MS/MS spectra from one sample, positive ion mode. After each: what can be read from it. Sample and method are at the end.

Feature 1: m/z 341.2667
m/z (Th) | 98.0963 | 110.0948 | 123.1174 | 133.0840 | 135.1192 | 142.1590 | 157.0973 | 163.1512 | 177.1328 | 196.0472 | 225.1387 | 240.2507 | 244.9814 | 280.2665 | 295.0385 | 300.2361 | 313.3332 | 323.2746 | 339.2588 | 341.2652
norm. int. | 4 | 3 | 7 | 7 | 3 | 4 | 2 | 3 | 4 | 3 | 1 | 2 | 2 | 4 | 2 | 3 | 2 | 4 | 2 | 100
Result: Best ion formula, uncertain: C18H38NaO4+. This ion alone may not settle the call. Observed at 6.7 min.

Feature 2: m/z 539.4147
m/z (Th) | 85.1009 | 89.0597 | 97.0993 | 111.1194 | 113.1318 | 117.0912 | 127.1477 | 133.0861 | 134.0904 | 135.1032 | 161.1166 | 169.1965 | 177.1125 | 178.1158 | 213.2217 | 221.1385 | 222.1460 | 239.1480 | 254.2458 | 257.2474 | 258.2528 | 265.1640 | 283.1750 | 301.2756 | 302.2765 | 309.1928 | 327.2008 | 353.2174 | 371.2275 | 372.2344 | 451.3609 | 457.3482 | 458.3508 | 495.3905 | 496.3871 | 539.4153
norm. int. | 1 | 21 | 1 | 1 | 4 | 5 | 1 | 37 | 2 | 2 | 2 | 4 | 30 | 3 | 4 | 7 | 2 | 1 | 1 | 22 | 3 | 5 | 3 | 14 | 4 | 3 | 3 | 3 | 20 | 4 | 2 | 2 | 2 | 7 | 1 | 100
assignment | - | C4H9O2+ | C7H13+ | - | C8H17+ | C6H13O2+ | C9H19+ | C6H13O3+ | - | C6H15O3+ | C8H17O3+ | C12H25+ | C8H17O4+ | - | C14H29O+ | C10H21O5+ | - | - | - | C16H33O2+ | - | C12H25O6+ | C12H27O7+ | C18H37O3+ | - | C14H29O7+ | C14H31O8+ | C16H33O8+ | C16H35O9+ | - | C24H51O7+ (C4H8O2 lost) | C26H49O6+ (C2H10O3 lost) | - | C26H55O8+ (C2H4O lost) | - | precursor
Result: Tentatively Octaethylene glycol monododecyl ether, CCCCCCCCCCCCOCCOCCOCCOCCOCCOCCOCCOCCO or a related isomer (C28H58O9, [M+H]+). Observed at 6.6 min.
Possible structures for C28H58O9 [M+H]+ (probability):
Octaethylene glycol monododecyl ether, CCCCCCCCCCCCOCCOCCOCCOCCOCCOCCOCCOCCO (51%)
other (49%)

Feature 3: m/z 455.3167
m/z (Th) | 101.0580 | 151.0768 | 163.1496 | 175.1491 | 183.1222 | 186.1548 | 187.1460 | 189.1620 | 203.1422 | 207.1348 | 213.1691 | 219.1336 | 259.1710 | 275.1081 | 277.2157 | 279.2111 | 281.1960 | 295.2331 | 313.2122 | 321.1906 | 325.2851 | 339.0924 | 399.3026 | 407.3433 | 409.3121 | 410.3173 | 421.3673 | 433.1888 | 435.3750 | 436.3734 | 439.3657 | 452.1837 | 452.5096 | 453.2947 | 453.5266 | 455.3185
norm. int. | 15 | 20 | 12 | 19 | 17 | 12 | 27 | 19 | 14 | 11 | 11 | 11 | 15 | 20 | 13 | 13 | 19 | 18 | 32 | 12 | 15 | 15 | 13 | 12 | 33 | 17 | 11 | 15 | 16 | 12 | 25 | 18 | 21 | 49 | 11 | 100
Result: Best ion formula, uncertain: C29H43O4+. This scan alone may not settle the call. Observed at 6.9 min.

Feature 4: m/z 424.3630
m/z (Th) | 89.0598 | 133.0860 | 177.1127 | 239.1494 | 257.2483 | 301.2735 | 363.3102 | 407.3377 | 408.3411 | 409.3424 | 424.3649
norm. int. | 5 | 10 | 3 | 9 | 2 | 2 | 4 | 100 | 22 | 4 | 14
assignment | - | - | - | C10H23O6+ | - | - | - | C22H47O6+ (NH3 lost) | - | - | precursor
Result: Likely Laureth-5, CCCCCCCCCCCCOCCOCCOCCOCCOCCO or a close isomer (C22H46O6, [M+NH4]+). Class: Organooxygen compounds. Observed at 6.7 min.
Possible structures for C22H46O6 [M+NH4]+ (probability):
Laureth-5, CCCCCCCCCCCCOCCOCCOCCOCCOCCO (81%)
CCCCCCCCC(C)CCOCCOCCOCCOCCOCCO (3%)
other (16%)

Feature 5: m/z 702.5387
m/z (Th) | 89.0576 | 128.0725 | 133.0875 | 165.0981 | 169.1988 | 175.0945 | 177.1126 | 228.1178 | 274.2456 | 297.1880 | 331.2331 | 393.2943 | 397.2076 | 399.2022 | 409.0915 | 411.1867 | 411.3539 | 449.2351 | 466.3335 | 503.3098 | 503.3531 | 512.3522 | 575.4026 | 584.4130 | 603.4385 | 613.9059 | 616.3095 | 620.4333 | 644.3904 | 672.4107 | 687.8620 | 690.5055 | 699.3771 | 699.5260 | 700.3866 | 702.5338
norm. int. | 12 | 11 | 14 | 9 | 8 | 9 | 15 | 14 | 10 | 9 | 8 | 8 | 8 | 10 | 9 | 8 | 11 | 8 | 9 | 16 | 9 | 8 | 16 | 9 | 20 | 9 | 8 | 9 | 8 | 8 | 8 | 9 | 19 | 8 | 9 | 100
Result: Best ion formula, uncertain: C35H76NO12+. This scan alone may not settle the call. Observed at 6.9 min.

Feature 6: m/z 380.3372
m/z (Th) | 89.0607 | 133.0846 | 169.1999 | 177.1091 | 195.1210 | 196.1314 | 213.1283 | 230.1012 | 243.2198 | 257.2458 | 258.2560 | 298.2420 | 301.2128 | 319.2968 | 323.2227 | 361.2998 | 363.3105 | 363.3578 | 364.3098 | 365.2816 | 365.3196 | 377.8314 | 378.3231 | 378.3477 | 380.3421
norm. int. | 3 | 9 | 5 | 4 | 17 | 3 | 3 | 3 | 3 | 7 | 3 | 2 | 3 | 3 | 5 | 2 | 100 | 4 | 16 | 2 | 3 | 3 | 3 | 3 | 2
assignment | - | - | - | - | C8H19O5+ | - | - | - | - | - | - | - | - | - | - | - | C20H43O5+ (NH3 lost) | - | - | - | - | - | - | - | -
Result: Tentatively 3,6,9,12-Tetraoxatetracosan-1-ol, CCCCCCCCCCCCOCCOCCOCCOCCO or a related isomer (C20H42O5, [M+NH4]+). Observed at 6.7 min.
Possible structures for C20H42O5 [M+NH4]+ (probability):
3,6,9,12-Tetraoxatetracosan-1-ol, CCCCCCCCCCCCOCCOCCOCCOCCO (60%)
2-[2-[2-[2-(10-methylundecoxy)ethoxy]ethoxy]ethoxy]ethanol, CC(C)CCCCCCCCCOCCOCCOCCOCCO (8%)
2-[2-[2-[2-(3-methylundecoxy)ethoxy]ethoxy]ethoxy]ethanol, CCCCCCCCC(C)CCOCCOCCOCCOCCO (3%)
2-[2-[2-[2-(9-methylundecoxy)ethoxy]ethoxy]ethoxy]ethanol, CCC(C)CCCCCCCCOCCOCCOCCOCCO (3%)
2-[2-[2-[2-(5-methylundecoxy)ethoxy]ethoxy]ethoxy]ethanol, CCCCCCC(C)CCCCOCCOCCOCCOCCO (3%)
other (23%)

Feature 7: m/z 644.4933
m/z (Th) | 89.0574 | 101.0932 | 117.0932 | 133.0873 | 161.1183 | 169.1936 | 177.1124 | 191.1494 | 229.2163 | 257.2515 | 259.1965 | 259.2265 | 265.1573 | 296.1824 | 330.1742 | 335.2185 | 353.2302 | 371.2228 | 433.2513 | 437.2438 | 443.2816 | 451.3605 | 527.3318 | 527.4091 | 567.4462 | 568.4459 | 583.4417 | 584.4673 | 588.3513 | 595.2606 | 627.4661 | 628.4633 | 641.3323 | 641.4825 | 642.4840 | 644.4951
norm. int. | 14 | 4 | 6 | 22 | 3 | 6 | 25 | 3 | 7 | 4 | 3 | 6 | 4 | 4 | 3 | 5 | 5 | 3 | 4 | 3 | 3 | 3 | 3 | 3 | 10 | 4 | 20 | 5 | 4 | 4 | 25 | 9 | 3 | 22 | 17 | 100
assignment | - | - | - | C6H13O3+ | C8H17O3+ | C12H25+ | C8H17O4+ | - | C14H29O2+ | - | - | C15H31O3+ | C19H21O+ | - | C12H28NO9+ | C20H31O4+ | C20H33O5+ | C16H35O9+ | - | - | C20H43O10+ | C24H51O7+ | - | - | C30H63O9+ (C2H7NO2 lost) | C29H62NO9+ (C3H8O2 lost) | C30H63O10+ (C2H7NO lost) | - | - | - | C32H67O11+ (NH3 lost) | C31H66NO11+ (CH4 lost) | - | - | - | precursor
Result: Best ion formula, uncertain: C32H70NO11+. Observed at 6.6 min.

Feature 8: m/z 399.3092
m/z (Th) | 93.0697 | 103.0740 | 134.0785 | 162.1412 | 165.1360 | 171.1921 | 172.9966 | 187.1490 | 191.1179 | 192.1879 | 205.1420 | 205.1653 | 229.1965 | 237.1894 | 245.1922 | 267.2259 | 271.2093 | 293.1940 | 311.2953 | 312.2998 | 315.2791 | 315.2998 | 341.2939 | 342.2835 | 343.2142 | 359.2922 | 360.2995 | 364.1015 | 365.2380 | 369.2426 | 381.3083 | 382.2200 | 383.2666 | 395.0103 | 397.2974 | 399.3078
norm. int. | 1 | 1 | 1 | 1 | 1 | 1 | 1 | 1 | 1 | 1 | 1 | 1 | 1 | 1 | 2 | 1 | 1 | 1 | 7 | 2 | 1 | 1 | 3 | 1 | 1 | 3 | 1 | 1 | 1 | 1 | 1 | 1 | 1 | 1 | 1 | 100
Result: Best ion formula, uncertain: C21H44NaO5+. This ion alone may not settle the call. Observed at 6.8 min.

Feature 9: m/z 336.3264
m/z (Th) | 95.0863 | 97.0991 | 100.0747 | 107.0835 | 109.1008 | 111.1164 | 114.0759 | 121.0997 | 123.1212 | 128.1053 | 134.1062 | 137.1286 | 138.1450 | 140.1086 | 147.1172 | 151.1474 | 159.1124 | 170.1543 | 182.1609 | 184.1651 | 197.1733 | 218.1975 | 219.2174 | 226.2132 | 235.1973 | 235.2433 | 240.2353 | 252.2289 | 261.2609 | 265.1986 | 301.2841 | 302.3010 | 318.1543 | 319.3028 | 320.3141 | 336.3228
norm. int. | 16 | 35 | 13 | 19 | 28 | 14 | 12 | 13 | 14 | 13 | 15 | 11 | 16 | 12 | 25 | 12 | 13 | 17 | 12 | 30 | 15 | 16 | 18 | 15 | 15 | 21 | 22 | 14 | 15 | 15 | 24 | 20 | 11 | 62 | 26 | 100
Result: Best ion formula, uncertain: C22H42NO+. The call may need more than this one scan. Observed at 6.8 min.

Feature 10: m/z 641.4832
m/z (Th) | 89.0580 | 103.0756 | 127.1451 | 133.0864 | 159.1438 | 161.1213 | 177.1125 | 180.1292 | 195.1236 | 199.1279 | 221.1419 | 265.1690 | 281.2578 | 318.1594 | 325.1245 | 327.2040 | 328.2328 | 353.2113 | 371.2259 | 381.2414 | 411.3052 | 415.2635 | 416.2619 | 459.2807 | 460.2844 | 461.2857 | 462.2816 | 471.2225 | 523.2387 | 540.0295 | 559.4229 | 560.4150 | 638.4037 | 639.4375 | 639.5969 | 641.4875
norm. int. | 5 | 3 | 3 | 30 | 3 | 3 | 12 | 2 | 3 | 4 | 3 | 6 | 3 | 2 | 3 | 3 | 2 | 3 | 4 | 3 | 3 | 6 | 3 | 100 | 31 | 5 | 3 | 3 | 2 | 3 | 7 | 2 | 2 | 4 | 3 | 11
assignment | C4H9O2+ | - | - | C6H13O3+ | - | - | C8H17O4+ | - | - | - | - | - | - | - | - | - | - | - | C16H35O9+ | - | - | - | - | C20H43O11+ | - | - | - | - | - | - | C31H59O8+ (C2H10O3 lost) | - | - | - | - | precursor
Result: Ion C33H69O11+, likely [M+H]+ of C33H68O11; structure open. Observed at 6.9 min.
Possible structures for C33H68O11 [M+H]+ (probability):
CCCCCCCCCCCC(C)OCCOCCOCCOCCOCCOCCOCCOCCOCCOCCO (23%)
C13-Alcohol-10-ethoxylate, CCCCCCCCCCCCCOCCOCCOCCOCCOCCOCCOCCOCCOCCOCCO (4%)
other (73%)

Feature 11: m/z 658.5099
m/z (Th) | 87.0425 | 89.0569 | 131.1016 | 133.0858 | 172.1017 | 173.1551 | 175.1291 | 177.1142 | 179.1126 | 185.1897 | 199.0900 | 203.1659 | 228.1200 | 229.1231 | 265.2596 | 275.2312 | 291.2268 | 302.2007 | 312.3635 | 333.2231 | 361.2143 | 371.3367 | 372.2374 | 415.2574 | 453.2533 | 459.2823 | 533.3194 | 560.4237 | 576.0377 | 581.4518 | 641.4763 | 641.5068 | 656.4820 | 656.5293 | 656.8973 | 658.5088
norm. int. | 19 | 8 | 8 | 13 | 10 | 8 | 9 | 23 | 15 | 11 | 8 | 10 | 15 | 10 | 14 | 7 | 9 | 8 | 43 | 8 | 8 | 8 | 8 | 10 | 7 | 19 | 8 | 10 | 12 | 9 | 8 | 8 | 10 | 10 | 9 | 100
assignment | C4H7O2+ | - | - | C6H13O3+ | - | C10H21O2+ | - | - | - | C12H25O+ | - | - | C11H18NO4+ | C15H17O2+ | - | - | - | - | C21H46N+ | - | - | - | - | C18H39O10+ | - | C20H43O11+ | - | - | - | - | C33H69O11+ (NH3 lost) | - | - | - | - | precursor
Result: Best ion formula, uncertain: C33H72NO11+. Observed at 6.9 min.

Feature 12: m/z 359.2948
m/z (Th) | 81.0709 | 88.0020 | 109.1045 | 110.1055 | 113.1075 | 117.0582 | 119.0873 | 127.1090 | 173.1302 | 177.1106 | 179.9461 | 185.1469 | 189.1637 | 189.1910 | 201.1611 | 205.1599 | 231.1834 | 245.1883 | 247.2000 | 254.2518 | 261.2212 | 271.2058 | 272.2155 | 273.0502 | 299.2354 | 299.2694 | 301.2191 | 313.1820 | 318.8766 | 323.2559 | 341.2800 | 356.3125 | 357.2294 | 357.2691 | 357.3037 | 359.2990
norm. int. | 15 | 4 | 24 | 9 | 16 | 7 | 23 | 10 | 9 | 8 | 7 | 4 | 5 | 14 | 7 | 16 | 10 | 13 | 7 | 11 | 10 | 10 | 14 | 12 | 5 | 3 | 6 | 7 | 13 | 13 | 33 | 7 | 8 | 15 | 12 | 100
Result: Small ions: 113.1075 C6H13N2+, 81.0709 C6H9+. Observed at 6.8 min.

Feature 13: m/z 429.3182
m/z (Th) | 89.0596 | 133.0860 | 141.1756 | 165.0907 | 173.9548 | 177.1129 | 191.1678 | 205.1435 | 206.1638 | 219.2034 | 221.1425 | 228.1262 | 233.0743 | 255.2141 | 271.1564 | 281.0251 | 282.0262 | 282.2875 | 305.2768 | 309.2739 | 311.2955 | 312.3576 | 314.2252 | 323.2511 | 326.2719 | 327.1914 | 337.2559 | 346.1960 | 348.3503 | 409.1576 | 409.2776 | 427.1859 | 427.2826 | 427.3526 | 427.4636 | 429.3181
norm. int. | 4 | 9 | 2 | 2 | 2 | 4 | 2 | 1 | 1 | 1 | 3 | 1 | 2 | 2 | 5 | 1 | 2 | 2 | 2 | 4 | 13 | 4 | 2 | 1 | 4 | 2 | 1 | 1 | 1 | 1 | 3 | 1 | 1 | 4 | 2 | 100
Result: Ion formula C22H46NaO6+; adduct and structure open. This ion alone may not settle the call. Observed at 6.8 min.

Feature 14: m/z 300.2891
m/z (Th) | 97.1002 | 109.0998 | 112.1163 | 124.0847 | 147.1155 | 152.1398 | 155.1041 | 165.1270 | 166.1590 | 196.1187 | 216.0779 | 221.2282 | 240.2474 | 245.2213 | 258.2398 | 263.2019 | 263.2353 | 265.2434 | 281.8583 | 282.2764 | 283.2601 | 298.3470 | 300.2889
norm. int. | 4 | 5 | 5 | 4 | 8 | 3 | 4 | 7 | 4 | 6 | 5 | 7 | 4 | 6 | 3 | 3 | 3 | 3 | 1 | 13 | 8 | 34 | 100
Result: Ion formula C18H38NO2+; adduct and structure open. Observed at 6.8 min.

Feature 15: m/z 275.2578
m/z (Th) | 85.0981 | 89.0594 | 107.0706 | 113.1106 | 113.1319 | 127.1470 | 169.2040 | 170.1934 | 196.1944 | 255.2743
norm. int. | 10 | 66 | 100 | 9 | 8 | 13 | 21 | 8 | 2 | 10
assignment | - | - | C4H11O3+ | - | C8H17+ | C9H19+ | - | - | - | -
Result: Likely 2-(2-dodecoxyethoxy)ethanol, CCCCCCCCCCCCOCCOCCO or a close isomer (C16H34O3, [M+H]+). Observed at 6.7 min.
Possible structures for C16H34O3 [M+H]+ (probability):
2-(2-dodecoxyethoxy)ethanol, CCCCCCCCCCCCOCCOCCO (76%)
other (24%)

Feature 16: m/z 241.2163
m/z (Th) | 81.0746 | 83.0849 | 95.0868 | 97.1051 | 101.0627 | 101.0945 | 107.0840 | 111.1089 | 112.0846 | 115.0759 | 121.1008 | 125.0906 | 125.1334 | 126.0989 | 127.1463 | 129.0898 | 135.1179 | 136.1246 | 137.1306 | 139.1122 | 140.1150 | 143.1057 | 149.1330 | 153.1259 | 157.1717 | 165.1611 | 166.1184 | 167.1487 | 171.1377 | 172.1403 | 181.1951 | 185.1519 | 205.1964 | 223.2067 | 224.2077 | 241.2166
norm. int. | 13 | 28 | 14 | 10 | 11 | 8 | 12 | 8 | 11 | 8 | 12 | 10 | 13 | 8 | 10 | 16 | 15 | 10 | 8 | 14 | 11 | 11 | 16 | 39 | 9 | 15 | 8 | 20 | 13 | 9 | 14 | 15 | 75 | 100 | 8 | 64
assignment | - | C6H11+ | C7H11+ | - | - | C6H13O+ | C8H11+ | - | - | C6H11O2+ | C9H13+ | - | C9H17+ | - | C9H19+ | C7H13O2+ | - | - | C10H17+ | C9H15O+ | - | C8H15O2+ (C7H14 lost) | - | C10H17O+ (C5H12O lost) | - | - | - | - | C10H19O2+ (C5H10 lost) | - | C13H25+ (C2H4O2 lost) | C11H21O2+ (C4H8 lost) | C15H25+ (2 H2O lost) | C15H27O+ (H2O lost) | - | precursor
Result: Ion C15H29O2+, likely [M+H]+ of C15H28O2; structure open. Observed at 6.9 min.

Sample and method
Species: Homo sapiens
Acquired on: maXis
Preparation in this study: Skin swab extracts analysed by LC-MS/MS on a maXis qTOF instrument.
Material: skin swab extract
Title: skin swabs
